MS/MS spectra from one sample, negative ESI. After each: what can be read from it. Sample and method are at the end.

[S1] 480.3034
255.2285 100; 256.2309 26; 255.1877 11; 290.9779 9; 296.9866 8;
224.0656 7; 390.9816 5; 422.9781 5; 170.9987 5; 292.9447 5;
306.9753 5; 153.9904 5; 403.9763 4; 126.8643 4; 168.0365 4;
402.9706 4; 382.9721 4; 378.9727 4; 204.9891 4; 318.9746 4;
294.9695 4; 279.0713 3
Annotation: Likely formula C25H43N3O6 ([M-H]-, ion C25H42N3O6-). Estimated probability 0.75. RT = 911 s Collision energy 36.
Candidates for C25H43N3O6 [M-H]-, with the chance of each: P-Ara-C, CCCCCCCCCCCCCCCC(=O)OCC1OC(n2ccc(N)nc2=O)C(O)C1O, p=0.44; CCCCCCCCCCCCCCCC(=O)OC1C(O)C(CO)OC1n1ccc(N)nc1=O, p=0.07; CCCCCCCCCCCCCCCC(=O)OC1C(CO)OC(n2ccc(N)nc2=O)C1O, p=0.05; something else, p=0.44
Assigned peaks: 224.0656: C9H10N3O4-

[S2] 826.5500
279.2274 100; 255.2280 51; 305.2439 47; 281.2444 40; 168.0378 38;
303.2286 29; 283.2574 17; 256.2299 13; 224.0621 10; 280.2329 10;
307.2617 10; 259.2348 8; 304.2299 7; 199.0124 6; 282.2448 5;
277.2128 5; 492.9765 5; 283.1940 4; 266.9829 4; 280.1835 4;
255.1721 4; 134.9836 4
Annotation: Ion formula C45H81NO10P-; adduct and structure open. RT = 915 s Collision energy 64.

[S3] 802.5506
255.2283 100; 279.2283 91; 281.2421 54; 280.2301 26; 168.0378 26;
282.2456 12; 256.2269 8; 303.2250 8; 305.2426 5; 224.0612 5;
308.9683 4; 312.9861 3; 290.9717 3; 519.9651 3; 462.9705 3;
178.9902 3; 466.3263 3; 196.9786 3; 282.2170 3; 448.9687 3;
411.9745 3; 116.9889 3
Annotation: Ion formula C43H81NO10P-; adduct and structure open. This scan alone may not settle the call. Much of the strong signal is not assigned to this ion. RT = 919 s Collision energy 62.

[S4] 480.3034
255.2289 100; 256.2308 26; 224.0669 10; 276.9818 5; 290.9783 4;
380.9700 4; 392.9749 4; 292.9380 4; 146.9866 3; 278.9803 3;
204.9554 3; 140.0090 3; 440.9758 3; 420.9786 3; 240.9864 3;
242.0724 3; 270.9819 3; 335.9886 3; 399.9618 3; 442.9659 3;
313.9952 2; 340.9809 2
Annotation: Best ion formula, uncertain: C23H47NO7P-. Much of the strong signal is not assigned to this ion. RT = 919 s Collision energy 36.

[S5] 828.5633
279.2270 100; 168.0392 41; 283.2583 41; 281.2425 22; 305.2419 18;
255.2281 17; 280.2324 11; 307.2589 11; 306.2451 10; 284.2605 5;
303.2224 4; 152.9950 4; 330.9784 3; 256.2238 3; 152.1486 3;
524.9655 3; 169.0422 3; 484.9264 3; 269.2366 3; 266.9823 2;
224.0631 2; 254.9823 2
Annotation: Best ion formula, uncertain: C45H81NO10P-. What was isolated is the M+2 isotope of that ion. RT = 920 s Collision energy 64.

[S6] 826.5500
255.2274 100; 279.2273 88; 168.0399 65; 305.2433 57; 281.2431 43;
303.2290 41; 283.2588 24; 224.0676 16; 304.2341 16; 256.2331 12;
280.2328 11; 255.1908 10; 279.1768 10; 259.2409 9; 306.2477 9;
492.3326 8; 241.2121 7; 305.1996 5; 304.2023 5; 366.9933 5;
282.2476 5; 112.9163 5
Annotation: Ion formula C45H81NO10P-; adduct and structure open. RT = 923 s Collision energy 64.

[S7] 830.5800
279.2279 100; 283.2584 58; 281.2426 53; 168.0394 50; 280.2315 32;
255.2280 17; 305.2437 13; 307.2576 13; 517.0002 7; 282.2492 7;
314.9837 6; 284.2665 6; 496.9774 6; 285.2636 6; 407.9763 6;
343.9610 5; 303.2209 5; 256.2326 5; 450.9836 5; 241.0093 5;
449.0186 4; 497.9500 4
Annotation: Best ion formula, uncertain: C45H85NO10P-. This scan alone may not settle the call. RT = 924 s Collision energy 64.

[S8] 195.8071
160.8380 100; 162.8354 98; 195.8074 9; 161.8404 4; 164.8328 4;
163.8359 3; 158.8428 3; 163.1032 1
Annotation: Reads as inorganic or metal-containing ion. Estimated probability 0.80. RT = 927 s Collision energy 13.2.

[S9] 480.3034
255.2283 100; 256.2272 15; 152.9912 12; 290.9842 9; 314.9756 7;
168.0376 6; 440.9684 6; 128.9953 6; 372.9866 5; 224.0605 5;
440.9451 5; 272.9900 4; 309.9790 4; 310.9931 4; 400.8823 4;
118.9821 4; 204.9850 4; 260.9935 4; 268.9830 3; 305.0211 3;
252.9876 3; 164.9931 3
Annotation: Likely formula C25H43N3O6 ([M-H]-, ion C25H42N3O6-). Estimated probability 0.75. RT = 929 s Collision energy 36.
Candidates for C25H43N3O6 [M-H]-, with the chance of each: P-Ara-C, CCCCCCCCCCCCCCCC(=O)OCC1OC(n2ccc(N)nc2=O)C(O)C1O, p=0.44; CCCCCCCCCCCCCCCC(=O)OC1C(O)C(CO)OC1n1ccc(N)nc1=O, p=0.09; CCCCCCCCCCCCCCCC(=O)OC1C(CO)OC(n2ccc(N)nc2=O)C1O, p=0.06; something else, p=0.41
Assigned peaks: 256.2272: C15H30NO2-

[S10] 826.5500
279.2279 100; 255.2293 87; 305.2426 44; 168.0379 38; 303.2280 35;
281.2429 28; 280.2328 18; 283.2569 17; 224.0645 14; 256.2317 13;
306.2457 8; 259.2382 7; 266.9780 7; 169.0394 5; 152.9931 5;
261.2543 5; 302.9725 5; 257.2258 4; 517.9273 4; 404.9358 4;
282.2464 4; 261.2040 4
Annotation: Ion formula C45H81NO10P-; adduct and structure open. Much of the strong signal is not assigned to this ion. RT = 933 s Collision energy 64.

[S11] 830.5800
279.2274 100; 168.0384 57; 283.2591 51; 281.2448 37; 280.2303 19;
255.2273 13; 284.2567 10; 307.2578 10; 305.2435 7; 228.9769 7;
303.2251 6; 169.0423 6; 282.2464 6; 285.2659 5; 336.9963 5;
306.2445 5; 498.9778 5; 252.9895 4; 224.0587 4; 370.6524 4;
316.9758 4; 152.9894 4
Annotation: Best ion formula, uncertain: C45H85NO10P-. This scan alone may not settle the call. RT = 933 s Collision energy 64.

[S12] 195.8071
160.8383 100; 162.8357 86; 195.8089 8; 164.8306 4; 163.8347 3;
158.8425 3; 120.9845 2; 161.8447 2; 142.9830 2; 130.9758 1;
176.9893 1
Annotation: Reads as inorganic or metal-containing ion. Estimated probability 0.80. RT = 936 s Collision energy 13.2.

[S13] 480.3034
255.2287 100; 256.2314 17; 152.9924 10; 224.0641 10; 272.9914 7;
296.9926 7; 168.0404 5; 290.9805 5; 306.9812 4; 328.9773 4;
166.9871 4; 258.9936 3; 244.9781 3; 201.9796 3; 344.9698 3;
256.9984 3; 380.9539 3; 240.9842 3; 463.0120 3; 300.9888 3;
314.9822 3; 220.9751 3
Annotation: Best ion formula, uncertain: C25H42N3O6-. This scan alone may not settle the call. Estimated probability 0.72. RT = 938 s Collision energy 36.
Candidates for C25H43N3O6 [M-H]-, with the chance of each: P-Ara-C, CCCCCCCCCCCCCCCC(=O)OCC1OC(n2ccc(N)nc2=O)C(O)C1O, p=0.24; CCCCCCCCCCCCCCCC(=O)OC1C(CO)OC(n2ccc(N)nc2=O)C1O, p=0.07; CCCCCCCCCCCCCCCC(=O)OC1C(O)C(CO)OC1n1ccc(N)nc1=O, p=0.05; something else, p=0.64

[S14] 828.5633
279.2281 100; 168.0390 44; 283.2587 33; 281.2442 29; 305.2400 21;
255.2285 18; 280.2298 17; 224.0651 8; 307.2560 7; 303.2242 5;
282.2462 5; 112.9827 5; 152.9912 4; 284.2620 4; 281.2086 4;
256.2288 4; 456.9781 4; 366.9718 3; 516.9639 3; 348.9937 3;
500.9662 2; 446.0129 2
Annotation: Best ion formula, uncertain: C45H81NO10P-. What was isolated is the M+2 isotope of that ion. RT = 938 s Collision energy 64.

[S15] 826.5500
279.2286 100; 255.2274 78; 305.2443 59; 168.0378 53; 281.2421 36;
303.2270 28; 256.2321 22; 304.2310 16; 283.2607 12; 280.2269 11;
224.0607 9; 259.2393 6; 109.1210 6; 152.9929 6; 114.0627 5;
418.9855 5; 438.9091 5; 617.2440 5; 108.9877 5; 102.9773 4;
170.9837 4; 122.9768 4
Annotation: Ion formula C45H81NO10P-; adduct and structure open. Much of the strong signal is not assigned to this ion. RT = 942 s Collision energy 64.

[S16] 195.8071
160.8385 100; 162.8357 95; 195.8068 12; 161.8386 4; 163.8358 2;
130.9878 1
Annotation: Reads as inorganic or metal-containing ion. Estimated probability 0.80. RT = 945 s Collision energy 13.2.

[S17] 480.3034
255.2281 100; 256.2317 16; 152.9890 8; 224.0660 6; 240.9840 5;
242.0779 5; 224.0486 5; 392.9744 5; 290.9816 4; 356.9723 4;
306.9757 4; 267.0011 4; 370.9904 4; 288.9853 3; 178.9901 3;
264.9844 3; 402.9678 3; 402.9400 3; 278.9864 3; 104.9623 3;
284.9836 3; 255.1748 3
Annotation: Likely formula C25H43N3O6 ([M-H]-, ion C25H42N3O6-). Estimated probability 0.75. RT = 947 s Collision energy 36.
Candidates for C25H43N3O6 [M-H]-, with the chance of each: P-Ara-C, CCCCCCCCCCCCCCCC(=O)OCC1OC(n2ccc(N)nc2=O)C(O)C1O, p=0.48; CCCCCCCCCCCCCCCC(=O)OC1C(O)C(CO)OC1n1ccc(N)nc1=O, p=0.08; something else, p=0.44
Assigned peaks: 224.0660: C9H10N3O4-

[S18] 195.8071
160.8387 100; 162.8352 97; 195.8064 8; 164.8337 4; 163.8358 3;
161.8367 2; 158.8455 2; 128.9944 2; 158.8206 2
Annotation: Reads as inorganic or metal-containing ion. Estimated probability 0.80. RT = 955 s Collision energy 13.2.

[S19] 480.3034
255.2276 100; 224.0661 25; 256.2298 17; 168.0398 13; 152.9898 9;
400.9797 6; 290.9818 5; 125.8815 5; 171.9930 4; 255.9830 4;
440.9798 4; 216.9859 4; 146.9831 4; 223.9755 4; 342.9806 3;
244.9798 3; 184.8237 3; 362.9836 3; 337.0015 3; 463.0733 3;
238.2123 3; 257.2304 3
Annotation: Best ion formula, uncertain: C23H47NO7P-. Much of the strong signal is not assigned to this ion. RT = 956 s Collision energy 36.

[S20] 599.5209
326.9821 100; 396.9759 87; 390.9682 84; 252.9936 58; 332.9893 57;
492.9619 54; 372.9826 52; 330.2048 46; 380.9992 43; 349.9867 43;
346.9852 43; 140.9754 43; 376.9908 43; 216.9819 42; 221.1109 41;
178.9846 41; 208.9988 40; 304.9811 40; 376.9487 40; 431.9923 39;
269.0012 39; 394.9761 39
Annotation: Best ion formula, uncertain: C36H71O6-. Much of the strong signal is not assigned to this ion. RT = 961 s Collision energy 45.5.

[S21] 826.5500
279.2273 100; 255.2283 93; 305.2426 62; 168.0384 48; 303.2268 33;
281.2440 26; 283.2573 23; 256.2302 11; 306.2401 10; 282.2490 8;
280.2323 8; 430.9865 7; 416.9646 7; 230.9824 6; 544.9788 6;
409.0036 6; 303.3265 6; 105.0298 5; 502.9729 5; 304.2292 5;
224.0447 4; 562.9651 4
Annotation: Ion formula C45H81NO10P-; adduct and structure open. RT = 963 s Collision energy 64.

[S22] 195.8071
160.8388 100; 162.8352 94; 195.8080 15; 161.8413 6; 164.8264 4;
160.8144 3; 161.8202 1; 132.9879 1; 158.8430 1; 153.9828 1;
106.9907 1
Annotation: Reads as inorganic or metal-containing ion. Estimated probability 0.80. RT = 965 s Collision energy 13.2.

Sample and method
Organism: Homo sapiens
Instrument: Agilent 6550 QTOF
Clinical group: unexplained infertility
Material: follicular fluid
Method: RPLC negative mode
This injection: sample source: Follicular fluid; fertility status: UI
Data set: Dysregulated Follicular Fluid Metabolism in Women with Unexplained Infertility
